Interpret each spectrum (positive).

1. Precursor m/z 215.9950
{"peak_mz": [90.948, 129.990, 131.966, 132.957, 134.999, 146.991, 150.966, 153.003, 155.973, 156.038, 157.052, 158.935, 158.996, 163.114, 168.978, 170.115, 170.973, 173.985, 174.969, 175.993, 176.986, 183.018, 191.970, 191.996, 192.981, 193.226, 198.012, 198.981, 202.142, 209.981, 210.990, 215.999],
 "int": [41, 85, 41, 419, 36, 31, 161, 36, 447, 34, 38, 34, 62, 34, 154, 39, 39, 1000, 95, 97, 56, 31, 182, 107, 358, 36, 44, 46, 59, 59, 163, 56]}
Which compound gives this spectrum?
Reads as inorganic or metal-containing ion. Confidence 0.80. Eluted at 86 s.

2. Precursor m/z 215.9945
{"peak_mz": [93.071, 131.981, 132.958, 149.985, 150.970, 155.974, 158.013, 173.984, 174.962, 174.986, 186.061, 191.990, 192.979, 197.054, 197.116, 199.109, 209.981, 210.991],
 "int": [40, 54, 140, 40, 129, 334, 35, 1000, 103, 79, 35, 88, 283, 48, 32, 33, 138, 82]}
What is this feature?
Reads as inorganic or metal-containing ion. Confidence 0.80. Eluted at 87 s.

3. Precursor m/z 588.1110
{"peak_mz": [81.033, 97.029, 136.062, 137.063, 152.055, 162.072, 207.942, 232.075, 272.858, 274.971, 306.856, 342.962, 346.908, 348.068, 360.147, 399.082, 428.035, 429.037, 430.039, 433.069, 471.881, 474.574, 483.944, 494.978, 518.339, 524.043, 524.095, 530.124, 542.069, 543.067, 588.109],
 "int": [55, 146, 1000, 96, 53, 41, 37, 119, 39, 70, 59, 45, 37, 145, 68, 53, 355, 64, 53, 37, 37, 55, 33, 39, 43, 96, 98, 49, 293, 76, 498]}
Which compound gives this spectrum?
C17H28N5O14P2+; most likely C17H27N5O14P2 as [M+H]+. No structure assigned. Likely class: Purine nucleotides. Confidence 0.76. Eluted at 89 s.
Possible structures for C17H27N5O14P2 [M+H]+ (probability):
- Nc1ncnc2c1ncn2C1OC(COP(=O)(O)CP(=O)(O)OC2OC(CO)C(O)C(O)C2O)C(O)C1O (0.39)
- Nc1ncnc2c1ncn2C1OC(COP(=O)(O)OP(=O)(O)OC2CC(CO)C(O)C(O)C2O)C(O)C1O (0.19)
- CCOC1OC(COP(=O)(O)OP(=O)(O)OCC2OC(n3cnc4c(N)ncnc43)C(O)C2O)C(O)C1O (0.09)
- something else (0.33)
Peaks:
- 81.033 C5H5O+
- 97.029 C5H5O2+
- 524.043 C16H20N3O13P2+ (loss of CH8N2O)
- 542.069 C15H22N5O13P2+ (loss of C2H6O)
- 588.109 precursor

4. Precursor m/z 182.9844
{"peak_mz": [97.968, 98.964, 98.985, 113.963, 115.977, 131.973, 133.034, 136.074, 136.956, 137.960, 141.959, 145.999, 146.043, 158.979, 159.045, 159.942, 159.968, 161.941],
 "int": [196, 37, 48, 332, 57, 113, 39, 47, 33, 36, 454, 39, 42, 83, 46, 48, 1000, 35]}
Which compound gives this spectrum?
Reads as inorganic or metal-containing ion. Confidence 0.80. Eluted at 90 s.

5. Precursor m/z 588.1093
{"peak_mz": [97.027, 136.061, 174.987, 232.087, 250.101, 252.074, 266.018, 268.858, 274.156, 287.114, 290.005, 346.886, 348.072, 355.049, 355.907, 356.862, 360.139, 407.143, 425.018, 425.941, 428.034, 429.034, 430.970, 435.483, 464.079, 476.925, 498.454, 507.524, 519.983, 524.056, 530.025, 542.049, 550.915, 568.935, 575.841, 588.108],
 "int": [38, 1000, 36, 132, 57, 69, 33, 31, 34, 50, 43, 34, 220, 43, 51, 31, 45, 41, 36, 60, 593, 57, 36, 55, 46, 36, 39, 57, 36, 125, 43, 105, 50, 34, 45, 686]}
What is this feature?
C17H28N5O14P2+; most likely C17H27N5O14P2 as [M+H]+. No structure assigned. Likely class: Purine nucleotides. Confidence 0.83. Eluted at 90 s.
Possible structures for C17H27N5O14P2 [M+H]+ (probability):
- CCOC1OC(COP(=O)(O)OP(=O)(O)OCC2OC(n3cnc4c(N)ncnc43)C(O)C2O)C(O)C1O (0.30)
- Nc1ncnc2c1ncn2C1OC(COP(=O)(O)OP(=O)(O)OC2CC(CO)C(O)C(O)C2O)C(O)C1O (0.10)
- CCC1OC(OP(=O)(O)OP(=O)(O)OCC2OC(n3cnc4c(N)ncnc43)C(O)C2O)C(O)C(O)C1O (in silico) (0.08)
- something else (0.52)
Peaks:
- 136.061 C5H6N5+
- 250.101 C8H16N3O6+
- 524.056 C15H20N5O12P2+ (loss of C2H8O2)
- 588.108 precursor

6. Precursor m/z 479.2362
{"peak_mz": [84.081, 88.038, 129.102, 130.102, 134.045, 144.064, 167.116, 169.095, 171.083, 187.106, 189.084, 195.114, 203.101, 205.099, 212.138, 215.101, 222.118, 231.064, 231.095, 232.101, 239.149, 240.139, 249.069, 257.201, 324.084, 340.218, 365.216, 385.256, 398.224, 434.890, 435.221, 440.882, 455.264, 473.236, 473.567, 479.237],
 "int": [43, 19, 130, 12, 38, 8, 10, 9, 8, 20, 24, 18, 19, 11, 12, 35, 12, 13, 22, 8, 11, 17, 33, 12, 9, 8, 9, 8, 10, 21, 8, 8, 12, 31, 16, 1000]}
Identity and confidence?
By mass alone: 144.064 C6H10NO3+, 88.038 C3H6NO2+, 84.081 C5H10N+. Possible markers: 84.081 (lysine or pipecolate immonium). Eluted at 92 s.

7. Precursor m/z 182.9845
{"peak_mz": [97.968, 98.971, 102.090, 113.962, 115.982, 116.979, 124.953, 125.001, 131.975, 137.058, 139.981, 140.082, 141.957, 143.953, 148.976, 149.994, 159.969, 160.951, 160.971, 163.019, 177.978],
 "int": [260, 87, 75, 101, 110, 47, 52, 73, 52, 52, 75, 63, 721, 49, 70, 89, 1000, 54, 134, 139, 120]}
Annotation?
Reads as inorganic or metal-containing ion. Confidence 0.80. Eluted at 93 s.

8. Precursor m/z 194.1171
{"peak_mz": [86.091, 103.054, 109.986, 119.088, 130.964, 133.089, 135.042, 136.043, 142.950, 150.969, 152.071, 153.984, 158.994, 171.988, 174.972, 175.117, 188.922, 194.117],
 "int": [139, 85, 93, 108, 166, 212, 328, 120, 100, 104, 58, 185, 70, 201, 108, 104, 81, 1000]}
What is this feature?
Best ion formula, uncertain: C11H16NO2+. Some main peaks are unassigned, so the spectrum may be mixed. Eluted at 96 s.

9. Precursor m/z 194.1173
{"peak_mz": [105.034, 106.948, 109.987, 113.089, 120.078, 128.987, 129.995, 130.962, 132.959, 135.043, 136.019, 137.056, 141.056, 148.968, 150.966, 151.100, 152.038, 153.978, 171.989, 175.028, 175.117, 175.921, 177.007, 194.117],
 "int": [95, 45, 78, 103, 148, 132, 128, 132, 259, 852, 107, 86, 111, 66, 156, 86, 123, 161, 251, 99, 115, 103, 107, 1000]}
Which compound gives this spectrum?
Best ion formula, uncertain: C11H16NO2+. Eluted at 96 s.

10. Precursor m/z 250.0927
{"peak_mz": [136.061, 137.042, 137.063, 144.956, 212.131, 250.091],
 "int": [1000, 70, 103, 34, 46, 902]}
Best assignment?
Best ion formula, uncertain: C10H12N5O3+. A better scan would help confirm this. Confidence 0.74. Eluted at 100 s.
Peaks:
- 136.061 C5H6N5+ (loss of C5H6O3)
- 250.091 precursor

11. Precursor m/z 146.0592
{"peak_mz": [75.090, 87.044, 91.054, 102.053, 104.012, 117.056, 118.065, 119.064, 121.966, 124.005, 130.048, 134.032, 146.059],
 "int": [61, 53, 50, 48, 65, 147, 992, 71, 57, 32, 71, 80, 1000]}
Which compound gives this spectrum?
The ion is C9H8NO+. A better scan would help confirm this. Confidence 0.90. Eluted at 106 s.
Peaks:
- 91.054 C7H7+ (loss of C2HNO)
- 117.056 C8H7N+•
- 118.065 C8H8N+ (loss of CO)
- 146.059 precursor

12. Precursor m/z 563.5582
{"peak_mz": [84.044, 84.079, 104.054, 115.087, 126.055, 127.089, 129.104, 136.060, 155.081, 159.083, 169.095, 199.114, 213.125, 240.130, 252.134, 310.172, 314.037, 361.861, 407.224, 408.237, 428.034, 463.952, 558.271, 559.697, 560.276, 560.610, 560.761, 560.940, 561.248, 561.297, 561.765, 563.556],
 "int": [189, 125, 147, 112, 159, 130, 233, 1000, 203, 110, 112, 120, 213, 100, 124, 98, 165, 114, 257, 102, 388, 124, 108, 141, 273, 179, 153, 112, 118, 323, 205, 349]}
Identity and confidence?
By mass alone: 126.055 C6H8NO2+, 115.087 C5H11N2O+, 84.079 C5H10N+, 84.044 C4H6NO+. Possible markers: 84.044 (glutamate or glutamine fragment). Eluted at 107 s.

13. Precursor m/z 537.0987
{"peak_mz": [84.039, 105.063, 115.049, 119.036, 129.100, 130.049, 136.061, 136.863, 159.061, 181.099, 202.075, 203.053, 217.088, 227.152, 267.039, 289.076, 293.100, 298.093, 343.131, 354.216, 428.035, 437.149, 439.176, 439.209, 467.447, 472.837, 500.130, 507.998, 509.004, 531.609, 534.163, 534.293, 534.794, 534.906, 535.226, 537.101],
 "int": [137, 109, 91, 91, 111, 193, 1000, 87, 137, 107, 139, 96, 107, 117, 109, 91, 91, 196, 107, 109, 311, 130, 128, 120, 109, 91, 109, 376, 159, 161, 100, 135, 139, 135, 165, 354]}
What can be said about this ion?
By mass alone: 130.049 C5H8NO3+, 115.049 C4H7N2O2+. Eluted at 109 s.

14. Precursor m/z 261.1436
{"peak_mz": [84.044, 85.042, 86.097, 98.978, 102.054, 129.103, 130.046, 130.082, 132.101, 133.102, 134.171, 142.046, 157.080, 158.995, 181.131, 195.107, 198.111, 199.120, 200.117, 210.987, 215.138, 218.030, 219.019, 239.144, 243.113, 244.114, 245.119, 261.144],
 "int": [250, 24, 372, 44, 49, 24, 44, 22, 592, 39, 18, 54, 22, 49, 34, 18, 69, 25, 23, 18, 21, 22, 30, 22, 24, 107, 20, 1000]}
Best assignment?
Tentatively gamma-Glutamylleucine, CC(C)CC(NC(=O)CCC(N)C(=O)O)C(=O)O or a related isomer (C11H20N2O5, [M+H]+). Likely class: Carboxylic acids and derivatives. A better scan would help confirm this. Confidence 0.54. Eluted at 109 s.
Possible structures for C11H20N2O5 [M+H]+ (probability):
- gamma-Glutamylleucine, CC(C)CC(NC(=O)CCC(N)C(=O)O)C(=O)O (0.39)
- gamma-Glu-Ile, CCC(C)C(NC(=O)CCC(N)C(=O)O)C(=O)O (0.24)
- Glu-Leu, CC(C)CC(NC(=O)C(N)CCC(=O)O)C(=O)O (0.06)
- something else (0.31)
Peaks:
- 84.044 C4H6NO+ (loss of C7H15NO4)
- 86.097 C5H12N+ (loss of C6H9NO5)
- 102.054 C4H8NO2+ (loss of C7H13NO3)
- 132.101 C6H14NO2+ (loss of C5H7NO3)
- 198.111 C10H16NO3+ (loss of CH5NO2)
- 261.144 precursor

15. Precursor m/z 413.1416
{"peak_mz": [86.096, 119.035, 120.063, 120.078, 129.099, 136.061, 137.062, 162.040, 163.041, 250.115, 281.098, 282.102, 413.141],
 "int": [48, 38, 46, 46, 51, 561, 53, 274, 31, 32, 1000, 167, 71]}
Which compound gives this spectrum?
[M+H]+ of C15H20N6O8, probably N6-Threonylcarbamoyladenosine, CC(O)C(NC(=O)Nc1ncnc2c1ncn2C1OC(CO)C(O)C1O)C(=O)O. Likely class: Purine nucleosides. Confidence 0.72. Eluted at 111 s.
Possible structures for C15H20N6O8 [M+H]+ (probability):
- N6-Threonylcarbamoyladenosine, CC(O)C(NC(=O)Nc1ncnc2c1ncn2C1OC(CO)C(O)C1O)C(=O)O (0.72)
- something else (0.28)
Peaks:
- 86.096 C5H12N+
- 162.040 C6H4N5O+
- 281.098 C10H13N6O4+ (loss of C5H8O4)
- 413.141 precursor

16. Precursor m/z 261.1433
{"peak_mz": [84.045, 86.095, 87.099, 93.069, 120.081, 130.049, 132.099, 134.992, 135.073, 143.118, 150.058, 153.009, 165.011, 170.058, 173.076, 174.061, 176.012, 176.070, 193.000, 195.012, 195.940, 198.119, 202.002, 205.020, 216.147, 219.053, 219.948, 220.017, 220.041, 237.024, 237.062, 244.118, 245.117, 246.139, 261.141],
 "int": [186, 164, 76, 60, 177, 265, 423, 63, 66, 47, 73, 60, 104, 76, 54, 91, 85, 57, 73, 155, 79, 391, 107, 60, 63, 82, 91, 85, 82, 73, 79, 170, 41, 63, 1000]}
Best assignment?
By mass alone: 143.118 C7H15N2O+, 130.049 C5H8NO3+, 120.081 C8H10N+, 93.069 C7H9+, 84.045 C4H6NO+. Possible markers: 120.081 (phenylalanine immonium), 84.045 (glutamate or glutamine fragment). Eluted at 111 s.

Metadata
Source: Mus musculus
Instrument: Bruker impact HD (Q-TOF)
Time: embryonic day 15.5
Data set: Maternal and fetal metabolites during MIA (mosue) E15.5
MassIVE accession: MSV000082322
